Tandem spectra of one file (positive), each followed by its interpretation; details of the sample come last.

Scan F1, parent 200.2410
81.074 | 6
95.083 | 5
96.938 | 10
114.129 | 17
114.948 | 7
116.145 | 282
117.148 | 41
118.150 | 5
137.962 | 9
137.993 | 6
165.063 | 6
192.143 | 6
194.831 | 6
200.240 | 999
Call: Low-mass fragments fit 116.145 C7H18N+. No formula scored well. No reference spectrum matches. Elutes at 8.3 min.

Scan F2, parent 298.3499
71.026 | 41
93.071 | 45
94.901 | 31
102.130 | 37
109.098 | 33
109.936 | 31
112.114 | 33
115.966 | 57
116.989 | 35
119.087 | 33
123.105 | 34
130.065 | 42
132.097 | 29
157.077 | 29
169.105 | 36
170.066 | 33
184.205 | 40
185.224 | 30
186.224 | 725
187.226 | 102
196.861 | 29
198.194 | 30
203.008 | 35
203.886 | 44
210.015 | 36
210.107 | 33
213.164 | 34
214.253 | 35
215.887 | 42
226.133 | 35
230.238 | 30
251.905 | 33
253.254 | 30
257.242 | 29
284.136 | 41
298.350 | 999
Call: Ion formula probably C20H44N+. This scan alone may not settle the call. Estimated probability 0.85. Elutes at 8.5 min.
Peaks: 184.205: C12H26N+ | 185.224: C13H29+ | 186.224: C12H28N+ | 214.253: C14H32N+ (C6H12 lost) | 298.350: precursor

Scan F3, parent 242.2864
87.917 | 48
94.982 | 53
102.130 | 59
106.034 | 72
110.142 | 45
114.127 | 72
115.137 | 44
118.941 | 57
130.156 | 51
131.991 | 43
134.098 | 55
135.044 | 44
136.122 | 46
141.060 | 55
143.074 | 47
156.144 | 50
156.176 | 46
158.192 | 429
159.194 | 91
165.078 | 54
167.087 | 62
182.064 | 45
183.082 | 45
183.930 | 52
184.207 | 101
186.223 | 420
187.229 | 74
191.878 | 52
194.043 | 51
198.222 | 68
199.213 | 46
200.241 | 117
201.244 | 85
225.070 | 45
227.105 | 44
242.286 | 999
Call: Ion formula probably C16H36N+. Elutes at 8.0 min.

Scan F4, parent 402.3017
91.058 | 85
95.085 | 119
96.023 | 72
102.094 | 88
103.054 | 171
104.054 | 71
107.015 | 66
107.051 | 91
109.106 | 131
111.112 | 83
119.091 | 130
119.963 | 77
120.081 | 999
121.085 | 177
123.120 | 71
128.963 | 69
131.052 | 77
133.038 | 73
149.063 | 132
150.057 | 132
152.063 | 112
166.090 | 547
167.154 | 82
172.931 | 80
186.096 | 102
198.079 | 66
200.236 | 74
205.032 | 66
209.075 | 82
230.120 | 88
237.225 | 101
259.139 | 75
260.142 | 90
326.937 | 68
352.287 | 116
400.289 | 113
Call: Likely formula C25H39NO3 ([M+H]+, ion C25H40NO3+). Estimated probability 0.89. Elutes at 8.0 min.
Peaks: 95.085: C7H11+ | 103.054: C8H7+ | 120.081: C8H10N+ | 150.057: C8H8NO2+ | 200.236: C13H30N+ | 230.120: C14H16NO2+ | 352.287: C21H38NO3+ (C4H2 lost)

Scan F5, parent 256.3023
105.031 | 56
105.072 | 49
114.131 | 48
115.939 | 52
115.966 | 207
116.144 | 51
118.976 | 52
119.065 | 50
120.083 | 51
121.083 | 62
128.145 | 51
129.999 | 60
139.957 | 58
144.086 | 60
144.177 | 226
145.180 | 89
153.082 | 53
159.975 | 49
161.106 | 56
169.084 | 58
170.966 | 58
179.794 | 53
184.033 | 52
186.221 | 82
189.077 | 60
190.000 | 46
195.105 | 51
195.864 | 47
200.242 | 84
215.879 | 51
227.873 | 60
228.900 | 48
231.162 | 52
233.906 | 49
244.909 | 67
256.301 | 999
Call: Losses from the precursor: C4H8 to 200.242. Low-mass fragments fit 128.145 C8H18N+, 116.144 C7H18N+. No formula scored well. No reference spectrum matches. Elutes at 8.2 min.

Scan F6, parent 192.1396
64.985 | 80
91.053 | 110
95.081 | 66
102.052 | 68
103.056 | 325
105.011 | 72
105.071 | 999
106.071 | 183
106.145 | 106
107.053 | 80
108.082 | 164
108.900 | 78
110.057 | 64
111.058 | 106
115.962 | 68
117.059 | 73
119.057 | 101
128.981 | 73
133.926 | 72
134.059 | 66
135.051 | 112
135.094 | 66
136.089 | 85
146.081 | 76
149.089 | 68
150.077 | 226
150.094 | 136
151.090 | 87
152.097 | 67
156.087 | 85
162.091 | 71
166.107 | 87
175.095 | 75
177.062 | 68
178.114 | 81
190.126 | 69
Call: Ion formula probably C12H18NO+. Estimated probability 0.57. Elutes at 8.6 min.
Peaks: 91.053: C7H7+ | 103.056: C8H7+ (C4H11NO lost) | 105.071: C8H9+ (C4H9NO lost) | 108.082: C7H10N+ (C5H8O lost) | 134.059: C8H8NO+ (C4H10 lost) | 162.091: C10H12NO+ (C2H6 lost)

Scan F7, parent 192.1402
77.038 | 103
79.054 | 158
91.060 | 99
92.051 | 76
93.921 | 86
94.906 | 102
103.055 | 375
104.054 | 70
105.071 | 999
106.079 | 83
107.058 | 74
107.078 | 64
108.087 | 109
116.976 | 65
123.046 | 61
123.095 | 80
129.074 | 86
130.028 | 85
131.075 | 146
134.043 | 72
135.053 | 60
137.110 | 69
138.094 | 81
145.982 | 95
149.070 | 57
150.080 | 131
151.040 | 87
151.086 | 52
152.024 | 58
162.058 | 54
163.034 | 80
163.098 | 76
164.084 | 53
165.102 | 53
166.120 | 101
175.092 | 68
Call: Ion formula C12H18NO+; adduct and structure open. This scan alone may not settle the call. Estimated probability 0.96. Elutes at 8.1 min.
Peaks: 77.038: C6H5+ | 79.054: C6H7+ | 92.051: C6H6N+ | 103.055: C8H7+ (C4H11NO lost) | 105.071: C8H9+ (C4H9NO lost)

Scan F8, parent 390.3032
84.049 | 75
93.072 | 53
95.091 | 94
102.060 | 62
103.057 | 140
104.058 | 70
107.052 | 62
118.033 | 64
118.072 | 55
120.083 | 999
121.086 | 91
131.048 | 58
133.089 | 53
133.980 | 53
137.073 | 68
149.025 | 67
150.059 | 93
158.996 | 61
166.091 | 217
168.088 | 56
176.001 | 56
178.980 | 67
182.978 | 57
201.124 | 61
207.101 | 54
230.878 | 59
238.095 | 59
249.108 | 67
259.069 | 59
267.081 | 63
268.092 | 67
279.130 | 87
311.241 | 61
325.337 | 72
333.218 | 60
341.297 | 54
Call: Tentatively Phe-C15:0, CCCCCCCCCCCCCCC(=O)NC(Cc1ccccc1)C(=O)O or a related isomer (C24H39NO3, [M+H]+). Class: Carboxylic acids and derivatives. Estimated probability 0.61. Elutes at 8.2 min.
Ranked candidates for C24H39NO3 [M+H]+: Phe-C15:0, CCCCCCCCCCCCCCC(=O)NC(Cc1ccccc1)C(=O)O, p=13% | something else, p=87%
Peaks: 120.083: C8H10N+ | 131.048: C9H7O+ | 149.025: C8H5O3+ | 207.101: C12H15O3+ | 311.241: C22H31O+ (C2H9NO2 lost)

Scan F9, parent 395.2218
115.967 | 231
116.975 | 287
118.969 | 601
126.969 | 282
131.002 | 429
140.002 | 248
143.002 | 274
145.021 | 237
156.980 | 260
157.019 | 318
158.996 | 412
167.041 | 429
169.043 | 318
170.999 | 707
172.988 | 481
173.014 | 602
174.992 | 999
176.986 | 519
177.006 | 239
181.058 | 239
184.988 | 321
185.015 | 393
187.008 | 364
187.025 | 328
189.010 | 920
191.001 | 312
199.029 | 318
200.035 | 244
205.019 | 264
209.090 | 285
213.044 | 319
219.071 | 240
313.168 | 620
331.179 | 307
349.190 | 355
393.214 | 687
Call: Candidate ion formulas, none certain: C17H35N2O6S+ (score 0.12, explains 94%). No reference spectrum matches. Elutes at 8.6 min.

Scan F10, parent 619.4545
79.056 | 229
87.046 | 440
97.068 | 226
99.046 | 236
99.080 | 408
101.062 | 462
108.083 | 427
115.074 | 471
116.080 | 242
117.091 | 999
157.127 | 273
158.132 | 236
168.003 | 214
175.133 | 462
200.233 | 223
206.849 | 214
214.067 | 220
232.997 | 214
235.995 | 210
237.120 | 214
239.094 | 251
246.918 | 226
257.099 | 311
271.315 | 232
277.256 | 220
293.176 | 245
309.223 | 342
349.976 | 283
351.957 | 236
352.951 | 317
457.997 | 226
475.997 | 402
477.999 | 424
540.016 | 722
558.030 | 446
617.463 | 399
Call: Low-mass fragments fit 116.080 C4H10N3O+, 79.056 C6H7+. No formula scored well. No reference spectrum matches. Elutes at 8.6 min.

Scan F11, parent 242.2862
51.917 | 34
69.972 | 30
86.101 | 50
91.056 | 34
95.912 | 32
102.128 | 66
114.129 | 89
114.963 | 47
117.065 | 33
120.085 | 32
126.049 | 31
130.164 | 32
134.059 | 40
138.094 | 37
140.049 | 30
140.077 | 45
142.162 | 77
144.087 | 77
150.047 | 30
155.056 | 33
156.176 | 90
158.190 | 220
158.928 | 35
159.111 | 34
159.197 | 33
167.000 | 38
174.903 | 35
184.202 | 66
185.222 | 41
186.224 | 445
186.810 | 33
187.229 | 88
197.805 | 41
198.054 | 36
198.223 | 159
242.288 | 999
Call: Losses from the precursor: C4H8 to 186.224. Low-mass fragments fit 158.190 C10H24N+, 156.176 C10H22N+, 114.129 C7H16N+, 102.128 C6H16N+. No formula scored well. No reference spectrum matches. Elutes at 8.5 min.

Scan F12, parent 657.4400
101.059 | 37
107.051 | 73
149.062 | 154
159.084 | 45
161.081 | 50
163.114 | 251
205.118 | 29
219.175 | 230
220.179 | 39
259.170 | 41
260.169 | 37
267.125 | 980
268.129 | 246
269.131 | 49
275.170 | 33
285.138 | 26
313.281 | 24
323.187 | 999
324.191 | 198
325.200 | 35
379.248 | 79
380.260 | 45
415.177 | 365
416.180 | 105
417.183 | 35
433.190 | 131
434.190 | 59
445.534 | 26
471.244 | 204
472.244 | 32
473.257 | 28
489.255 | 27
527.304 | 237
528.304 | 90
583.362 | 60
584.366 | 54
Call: [M+H]+ of C39H60O8; best candidate, uncertain: CC(C)(C)c1cc(CCC(=O)OCC(CO)(CO)COC(=O)CCc2cc(C(C)(C)C)c(O)c(C(C)(C)C)c2)cc(C(C)(C)C)c1O. Class: Benzene and substituted derivatives. Estimated probability 0.64. Elutes at 8.3 min.
Ranked candidates for C39H60O8 [M+H]+: CC(C)(C)c1cc(CCC(=O)OCC(CO)(CO)COC(=O)CCc2cc(C(C)(C)C)c(O)c(C(C)(C)C)c2)cc(C(C)(C)C)c1O, p=64% | CC(C)(C)c1cc(CCC(=O)OCC(C)(COC(=O)CCc2cc(C(C)(C)C)c(O)c(C(C)(C)C)c2)C(O)O)cc(C(C)(C)C)c1O, p=7% | something else, p=29%
Peaks: 107.051: C7H7O+ | 161.081: C7H13O4+ | 163.114: C11H15O+ | 219.175: C15H23O+ | 259.170: C17H23O2+ | 267.125: C14H19O5+ | 323.187: C18H27O5+ | 379.248: C22H35O5+ | 415.177: C23H27O7+ | 433.190: C23H29O8+ | 527.304: C31H43O7+ | 583.362: C35H51O7+ (C4H10O lost)

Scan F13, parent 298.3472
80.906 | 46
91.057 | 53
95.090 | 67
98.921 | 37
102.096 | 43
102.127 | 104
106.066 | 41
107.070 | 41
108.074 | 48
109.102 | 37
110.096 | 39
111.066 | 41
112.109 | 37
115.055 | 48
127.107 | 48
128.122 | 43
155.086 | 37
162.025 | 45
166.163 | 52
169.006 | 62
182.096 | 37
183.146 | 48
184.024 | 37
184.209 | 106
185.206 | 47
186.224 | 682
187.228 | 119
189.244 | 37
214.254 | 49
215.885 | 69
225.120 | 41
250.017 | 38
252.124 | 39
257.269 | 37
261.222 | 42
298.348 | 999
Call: Ion formula probably C20H44N+. Elutes at 7.9 min.

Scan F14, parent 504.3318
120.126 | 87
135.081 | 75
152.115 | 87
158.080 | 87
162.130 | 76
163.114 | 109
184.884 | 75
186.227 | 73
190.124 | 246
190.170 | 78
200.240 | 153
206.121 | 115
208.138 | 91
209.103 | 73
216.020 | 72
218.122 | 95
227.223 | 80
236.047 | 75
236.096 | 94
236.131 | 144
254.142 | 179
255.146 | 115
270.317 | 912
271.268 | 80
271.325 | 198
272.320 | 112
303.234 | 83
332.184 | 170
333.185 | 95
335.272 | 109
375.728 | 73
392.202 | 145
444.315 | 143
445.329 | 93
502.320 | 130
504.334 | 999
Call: Likely formula C27H47NO6 ([M+Na]+, ion C27H47NNaO6+). This scan alone may not settle the call. Estimated probability 0.77. Elutes at 8.4 min.
Peaks: 135.081: C9H11O+ | 162.130: C11H16N+ | 163.114: C11H15O+ | 190.124: C12H16NO+ | 200.240: C13H30N+ | 209.103: C8H17O6+ | 236.131: C13H18NO3+ | 270.317: C18H40N+ | 303.234: C20H31O2+ | 332.184: C17H27NNaO4+ | 392.202: C19H31NNaO6+ | 444.315: C27H42NO4+ (H5NaO2 lost) | 445.329: C26H46NaO4+ (CHNO2 lost) | 504.334: precursor

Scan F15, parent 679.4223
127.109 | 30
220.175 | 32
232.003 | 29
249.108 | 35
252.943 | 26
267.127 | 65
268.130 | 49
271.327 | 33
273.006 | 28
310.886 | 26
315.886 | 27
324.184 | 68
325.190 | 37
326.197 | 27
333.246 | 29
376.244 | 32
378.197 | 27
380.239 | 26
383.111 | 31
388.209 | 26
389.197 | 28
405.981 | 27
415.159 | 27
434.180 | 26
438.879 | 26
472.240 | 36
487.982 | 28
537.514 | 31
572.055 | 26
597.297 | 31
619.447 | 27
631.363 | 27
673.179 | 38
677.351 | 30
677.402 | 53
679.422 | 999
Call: Ion formula probably C39H60NaO8+. This ion alone may not settle the call. Elutes at 8.3 min.

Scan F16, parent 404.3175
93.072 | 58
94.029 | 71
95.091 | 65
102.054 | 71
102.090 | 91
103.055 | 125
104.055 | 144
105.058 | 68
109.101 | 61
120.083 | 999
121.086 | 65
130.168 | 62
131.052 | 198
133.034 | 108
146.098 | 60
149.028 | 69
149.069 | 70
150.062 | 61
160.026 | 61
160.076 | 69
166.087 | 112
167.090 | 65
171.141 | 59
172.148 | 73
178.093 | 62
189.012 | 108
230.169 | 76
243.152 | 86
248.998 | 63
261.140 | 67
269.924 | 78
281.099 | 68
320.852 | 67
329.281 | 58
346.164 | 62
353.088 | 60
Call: [M+H]+ of C25H41NO3; probably Phe-C16:0, CCCCCCCCCCCCCCCC(=O)NC(Cc1ccccc1)C(=O)O or a near isomer. Class: Carboxylic acids and derivatives. Estimated probability 0.78. Elutes at 8.5 min.
Ranked candidates for C25H41NO3 [M+H]+: Phe-C16:0, CCCCCCCCCCCCCCCC(=O)NC(Cc1ccccc1)C(=O)O, p=78% | octyl (2S)-2-(octanoylamino)-3-phenylpropanoate, CCCCCCCCOC(=O)C(Cc1ccccc1)NC(=O)CCCCCCC, p=4% | something else, p=18%
Peaks: 94.029: C5H4NO+ | 102.054: C4H8NO2+ | 102.090: C5H12NO+ | 103.055: C8H7+ | 109.101: C8H13+ | 120.083: C8H10N+ | 146.098: C10H12N+ | 160.076: C10H10NO+ | 166.087: C9H12NO2+ | 329.281: C23H37O+ (C2H5NO2 lost)

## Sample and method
Source given for the study: environmental samples
Instrument: maXis
Preparation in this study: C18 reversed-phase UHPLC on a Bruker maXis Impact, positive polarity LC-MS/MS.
Material: bacterial isolate
Setting: cave
Data set: Cave Bacteria Metabolic Profiling
Keywords: Cave Bacteria
